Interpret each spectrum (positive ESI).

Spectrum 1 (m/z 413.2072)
#1 91.0550: 40
#2 107.0503: 127
#3 117.0338: 102 <C8H5O+>
#4 118.0350: 32
#5 119.0478: 55
#6 135.0432: 47 <C8H7O2+>
#7 145.0281: 823 <C9H5O2+>
#8 147.0442: 324 <C9H7O2+>
#9 148.0477: 43
#10 149.0590: 142 <C9H9O2+>
#11 156.0797: 34
#12 170.1022: 49
#13 177.0545: 1000 <C10H9O3+>
#14 178.0557: 77
#15 186.0555: 33
#16 189.0906: 31
#17 220.1337: 92 <C13H18NO2+>
#18 229.1574: 36
#19 237.1320: 32
#20 237.1660: 56
#21 238.1589: 45 <C17H20N+>
#22 250.1481: 40
-> Ion C23H29N2O5+, likely [M+H]+ of C23H28N2O5; structure open. Observed at 4.1 min.
Ranked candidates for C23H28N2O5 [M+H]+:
COc1cc(C=CC(=O)NCCCCNC(=O)CCc2ccc(O)cc2)ccc1O (in silico), p=0.15
COc1cc(C=CC(=O)N(CCCCN)C(=O)CCc2ccc(O)cc2)ccc1O (in silico), p=0.03
none of these, p=0.82

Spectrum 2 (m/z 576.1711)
#1 109.1005: 99 <C8H13+>
#2 110.0734: 145
#3 117.0761: 91
#4 119.0487: 75 <C8H7O+>
#5 121.0818: 78
#6 126.0217: 204
#7 130.0665: 185
#8 145.0267: 124
#9 146.0607: 115
#10 147.0449: 203 <C9H7O2+>
#11 149.0236: 90 <C8H5O3+>
#12 156.0694: 78
#13 162.0553: 578 <C9H8NO2+>
#14 175.0383: 572 <C10H7O3+>
#15 177.0543: 212 <C10H9O3+>
#16 190.0491: 161 <C10H8NO3+>
#17 207.0641: 1000 <C11H11O4+>
#18 208.0656: 379
#19 227.1012: 78
#20 253.1637: 108
#21 263.1400: 96
#22 304.2649: 88
-> Ion formula probably C27H30NO13+. Observed at 4.0 min.

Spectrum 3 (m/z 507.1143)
#1 109.1013: 48 <C8H13+>
#2 116.0694: 77
#3 120.0794: 67
#4 147.1192: 58
#5 163.0246: 51 <C5H7O6+>
#6 168.1406: 83
#7 175.1140: 49
#8 177.0539: 152 <C10H9O3+>
#9 184.0614: 59
#10 187.0808: 37
#11 196.1346: 103
#12 213.1228: 107
#13 221.1244: 37
#14 235.1749: 36
#15 308.2191: 51
#16 310.1822: 39
#17 315.0483: 141 <C16H11O7+>
#18 316.0560: 98
#19 331.0814: 1000 <C17H15O7+>
#20 332.0872: 241
#21 351.1821: 37
#22 380.2473: 38
-> Tentatively 7-GlcA tricin, COc1cc(-c2cc(=O)c3c(O)cc(OC4OC(C(=O)O)C(O)C(O)C4O)cc3o2)cc(OC)c1O or a related isomer (C23H22O13, [M+H]+). Observed at 4.1 min.

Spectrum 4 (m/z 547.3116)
#1 86.0957: 25
#2 110.0722: 25
#3 116.0691: 68
#4 120.0790: 35
#5 132.0830: 20
#6 135.1017: 19
#7 145.0251: 18
#8 147.0452: 20
#9 154.0482: 21
#10 177.0535: 51
#11 178.0856: 1000 <C10H12NO2+>
#12 179.0892: 110
#13 180.0883: 20
#14 207.0605: 18
#15 228.0454: 18
#16 229.1559: 75
#17 230.1581: 28
#18 263.1367: 20
#19 291.1691: 361 <C16H23N2O3+>
#20 292.1735: 67
#21 319.1655: 113 <C17H23N2O4+>
#22 320.1705: 30
-> Ion C28H43N4O7+, likely [M+H]+ of C28H42N4O7; structure open. Observed at 4.1 min.

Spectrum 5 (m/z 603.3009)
#1 116.0691: 106
#2 120.0813: 199 <C8H10N+>
#3 147.0417: 55
#4 165.0930: 68
#5 177.0543: 137 <C10H9O3+>
#6 182.0795: 483 <C7H10N4O2+•>
#7 183.0855: 65
#8 200.0915: 138 <C9H14NO4+>
#9 207.0675: 88
#10 209.1060: 56
#11 210.0738: 121
#12 263.1368: 429
#13 264.1403: 88
#14 267.1689: 70 <C14H23N2O3+>
#15 295.1638: 1000 <C15H23N2O4+>
#16 296.1707: 184 <C12H26NO7+>
#17 313.1778: 127 <C18H23N3O2+•>
#18 314.1707: 50 <C14H24N3O5+>
#19 323.1592: 348 <C16H23N2O5+>
#20 324.1563: 65 <C15H22N3O5+>
#21 341.1755: 52 <C21H25O4+>
#22 470.2433: 73 <C29H32N3O3+>
-> Ion C30H43N4O9+, likely [M+H]+ of C30H42N4O9; structure open. Observed at 4.1 min.

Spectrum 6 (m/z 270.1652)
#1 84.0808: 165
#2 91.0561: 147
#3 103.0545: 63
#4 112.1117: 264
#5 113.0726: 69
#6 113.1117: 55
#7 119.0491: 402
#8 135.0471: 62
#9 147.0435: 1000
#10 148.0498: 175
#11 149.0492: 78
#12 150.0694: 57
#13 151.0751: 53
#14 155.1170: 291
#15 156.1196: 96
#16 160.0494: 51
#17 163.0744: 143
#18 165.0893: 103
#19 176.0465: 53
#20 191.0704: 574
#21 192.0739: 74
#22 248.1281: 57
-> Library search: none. No confident formula. Small ions: 84.0808 C5H10N+. Observed at 4.0 min.

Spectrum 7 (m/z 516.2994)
#1 109.0984: 181
#2 120.0816: 175 <C8H10N+>
#3 126.0221: 792 <C2H8NO3S+>
#4 145.0282: 223 <C9H5O2+>
#5 147.1157: 241
#6 159.1167: 250 <C12H15+>
#7 161.1308: 315
#8 163.1118: 165 <C11H15O+>
#9 173.1332: 260 <C13H17+>
#10 175.1490: 245 <C13H19+>
#11 177.0550: 1000 <C10H9O3+>
#12 178.0577: 150
#13 185.1284: 162
#14 199.1434: 294
#15 208.0619: 267
#16 211.1442: 140
#17 213.1614: 165
#18 217.1577: 141 <C15H21O+>
#19 227.1486: 161
#20 288.1216: 154 <C13H20O7+•>
#21 337.2540: 451 <C24H33O+>
#22 462.2665: 236 <C26H40NO4S+>
-> Likely taurohyocholic acid, CC(CCC(=O)NCCS(=O)(=O)O)C1CCC2C3C(O)C(O)C4CC(O)CCC4(C)C3CCC12C or a close isomer (C26H45NO7S, [M+H]+). Likely class: Steroids and steroid derivatives. Observed at 4.1 min.
Ranked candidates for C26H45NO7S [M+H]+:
taurohyocholic acid, CC(CCC(=O)NCCS(=O)(=O)O)C1CCC2C3C(O)C(O)C4CC(O)CCC4(C)C3CCC12C, p=0.34
CC(CCC(=O)NCCS(=O)(=O)O)C1CCC2C3(O)CCC4CC(O)CCC4(C)C3CC(O)C12C, p=0.15
none of these, p=0.51

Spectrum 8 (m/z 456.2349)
#1 86.0970: 141 <C5H12N+>
#2 97.0657: 43 <C6H9O+>
#3 104.1079: 217 <C5H14NO+>
#4 125.0003: 70 <C2H6O4P+>
#5 129.0702: 44 <C10H9+>
#6 145.0278: 48 <C9H5O2+>
#7 146.0344: 32
#8 147.0449: 92 <C9H7O2+>
#9 149.0478: 35
#10 156.0786: 33
#11 156.1023: 30
#12 157.1012: 34
#13 163.0365: 44
#14 177.0548: 107 <C10H9O3+>
#15 184.0732: 1000 <C5H15NO4P+>
#16 185.0749: 33
#17 202.0522: 69
#18 204.0971: 31
#19 226.0292: 33
#20 240.0971: 30
#21 255.0640: 76 <C8H16O7P+>
#22 304.1465: 30
-> Ion C19H39NO9P+, likely [M+H]+ of C19H38NO9P; structure open. Observed at 4.0 min.

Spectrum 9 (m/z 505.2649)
#1 86.0958: 176 <C5H12N+>
#2 116.0707: 281 <C5H10NO2+>
#3 120.0808: 1000 <C8H10N+>
#4 121.0848: 68
#5 143.1049: 50
#6 145.0962: 82 <C6H13N2O2+>
#7 162.0583: 78
#8 177.0557: 126
#9 181.1022: 78
#10 184.0768: 53
#11 188.1494: 47
#12 197.1299: 57
#13 215.1373: 156
#14 216.1456: 128
#15 226.1208: 76
#16 228.0493: 47 <C9H10NO6+>
#17 243.1256: 122 <C15H17NO2+•>
#18 263.1425: 226 <C19H19O+>
#19 264.1436: 72
#20 300.1614: 49
#21 331.0797: 71
#22 340.1131: 49 <C14H18N3O7+>
-> Ion C25H37N4O7+, likely [M+H]+ of C25H36N4O7; structure open. This scan alone may not settle the call. Observed at 4.1 min.

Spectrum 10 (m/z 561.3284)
#1 86.0978: 68
#2 98.9872: 43
#3 116.0715: 150 <C5H10NO2+>
#4 125.0956: 29
#5 133.1037: 29
#6 146.0953: 45
#7 147.0448: 28
#8 155.0815: 53 <C7H11N2O2+>
#9 162.0561: 62
#10 177.0495: 27
#11 186.0695: 36
#12 187.1451: 27
#13 192.1025: 1000 <C11H14NO2+>
#14 193.1072: 51
#15 207.0680: 46
#16 213.1284: 45 <C15H17O+>
#17 229.1543: 75 <C11H21N2O3+>
#18 259.1810: 30
#19 305.1867: 270 <C17H25N2O3+>
#20 306.1942: 34
#21 333.1745: 60
#22 334.1808: 32
-> Ion formula probably C29H45N4O7+. Observed at 4.1 min.

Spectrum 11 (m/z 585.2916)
#1 116.0731: 55
#2 120.0824: 97
#3 122.0604: 65 <C7H8NO+>
#4 138.0542: 141 <C7H8NO2+>
#5 166.0500: 1000 <C8H8NO3+>
#6 167.0536: 145
#7 170.1210: 42
#8 181.0990: 91
#9 184.0754: 51 <C12H10NO+>
#10 209.0841: 44
#11 213.1234: 124 <C10H17N2O3+>
#12 233.1698: 40
#13 251.1370: 58
#14 263.1346: 88 <C9H19N4O5+>
#15 279.1381: 39
#16 294.1810: 50 <C15H24N3O3+>
#17 295.1667: 160 <C15H23N2O4+>
#18 296.1689: 54
#19 297.1599: 74 <C18H21N2O2+>
#20 323.1592: 62 <C16H23N2O5+>
#21 541.2788: 63
#22 585.2930: 188 <C30H41N4O8+ precursor>
-> Ion formula probably C30H41N4O8+. Another ion of the same compound would help confirm this. Observed at 4.0 min.

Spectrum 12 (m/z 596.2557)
#1 126.0215: 332 <C2H8NO3S+>
#2 136.0400: 86 <C7H6NO2+>
#3 159.1168: 85 <C12H15+>
#4 171.1157: 80
#5 185.1324: 72 <C14H17+>
#6 199.1478: 126 <C15H19+>
#7 208.0646: 314 <C7H14NO4S+>
#8 209.1331: 148 <C16H17+>
#9 213.1615: 82
#10 227.1430: 312 <C16H19O+>
#11 227.1771: 123
#12 229.1556: 85
#13 241.1948: 68 <C18H25+>
#14 309.2571: 69 <C23H33+>
#15 319.2405: 227 <C24H31+>
#16 335.2379: 96 <C24H31O+>
#17 337.2527: 666 <C24H33O+>
#18 338.2559: 171
#19 460.2579: 71 <C19H42NO9S+>
#20 462.2662: 1000
#21 463.2690: 371
#22 480.2685: 106
-> Tentatively 3-Sulfocholyltaurine, CC(CCC(=O)NCCS(=O)(=O)O)C1CCC2C3C(O)CC4CC(OS(=O)(=O)O)CCC4(C)C3CC(O)C12C or a related isomer (C26H45NO10S2, [M+H]+). Observed at 4.1 min.
Ranked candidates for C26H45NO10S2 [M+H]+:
3-Sulfocholyltaurine, CC(CCC(=O)NCCS(=O)(=O)O)C1CCC2C3C(O)CC4CC(OS(=O)(=O)O)CCC4(C)C3CC(O)C12C, p=0.40
CC(CCC(=O)NCCS(=O)(=O)O)C1CCC2C3C(OS(=O)(=O)O)CC4CC(O)CCC4(C)C3CC(O)C12C, p=0.13
CC(CCC(=O)NCCS(=O)(=O)O)C1CCC2C3C(OS(=O)(=O)O)C(O)C4CC(O)CCC4(C)C3CCC12C, p=0.06
none of these, p=0.41

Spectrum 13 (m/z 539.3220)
#1 112.1128: 180 <C7H14N+>
#2 120.0804: 132 <C8H10N+>
#3 129.1384: 206 <C7H17N2+>
#4 146.0215: 111
#5 146.0601: 1000 <C9H8NO+>
#6 147.0447: 693 <C9H7O2+>
#7 151.0765: 128
#8 155.1185: 142 <C8H15N2O+>
#9 157.1008: 110 <C12H13+>
#10 162.0561: 250
#11 165.0930: 110
#12 174.0520: 225
#13 175.1216: 122
#14 177.0529: 126 <C8H7N3O2+•>
#15 191.0705: 646 <C11H11O3+>
#16 192.0716: 167
#17 204.1015: 259 <C12H14NO2+>
#18 208.0585: 200 <C8H8N4O3+•>
#19 248.1277: 135 <C14H18NO3+>
#20 319.2007: 331 <C18H27N2O3+>
#21 375.2413: 234 <C25H31N2O+>
#22 539.3220: 568 <C30H43N4O5+ precursor>
-> Ion C30H43N4O5+, likely [M+H]+ of C30H42N4O5; structure open. This scan alone may not settle the call. Observed at 3.9 min.
Ranked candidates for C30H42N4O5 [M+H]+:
COc1ccc(C=CC(=O)N2CCCCNCCCNC(c3ccc(O)cc3)CC(=O)NCCC2)cc1OC (in silico), p=0.11
none of these, p=0.89

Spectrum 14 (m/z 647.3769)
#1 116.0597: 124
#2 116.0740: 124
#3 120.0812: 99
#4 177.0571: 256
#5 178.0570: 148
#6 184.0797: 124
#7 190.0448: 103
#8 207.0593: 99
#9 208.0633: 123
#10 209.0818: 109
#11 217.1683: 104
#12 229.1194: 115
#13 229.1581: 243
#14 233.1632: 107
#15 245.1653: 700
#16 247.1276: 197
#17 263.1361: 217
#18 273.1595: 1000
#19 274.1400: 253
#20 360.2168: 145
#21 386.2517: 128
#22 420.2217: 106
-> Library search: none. No confident formula. Small ions: 120.0812 C8H10N+. Observed at 4.0 min.

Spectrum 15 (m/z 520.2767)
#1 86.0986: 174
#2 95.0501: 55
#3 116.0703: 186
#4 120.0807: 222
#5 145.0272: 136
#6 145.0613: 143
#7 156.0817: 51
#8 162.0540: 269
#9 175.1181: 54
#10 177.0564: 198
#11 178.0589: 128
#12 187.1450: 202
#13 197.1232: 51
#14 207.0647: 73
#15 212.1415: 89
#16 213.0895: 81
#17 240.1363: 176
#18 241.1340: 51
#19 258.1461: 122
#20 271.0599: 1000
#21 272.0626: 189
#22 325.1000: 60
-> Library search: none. No confident formula. Small ions: 120.0807 C8H10N+, 116.0703 C5H10NO2+. Observed at 4.1 min.

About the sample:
Organism or sample type: Mus musculus
Acquired on: maXis
Preparation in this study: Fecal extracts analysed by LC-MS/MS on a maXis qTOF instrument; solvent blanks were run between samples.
Study design: Mouse fecal samples were collected longitudinally before and after antibiotic treatment, with mice gavaged with different bile acids. The design follows each mouse over time: pre-antibiotic, during treatment, and recovery.
Time: 48 hours
Material: feces
Treatment: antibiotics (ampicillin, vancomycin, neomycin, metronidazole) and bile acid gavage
Method: maXis qTOF, LC-MS/MS
Title: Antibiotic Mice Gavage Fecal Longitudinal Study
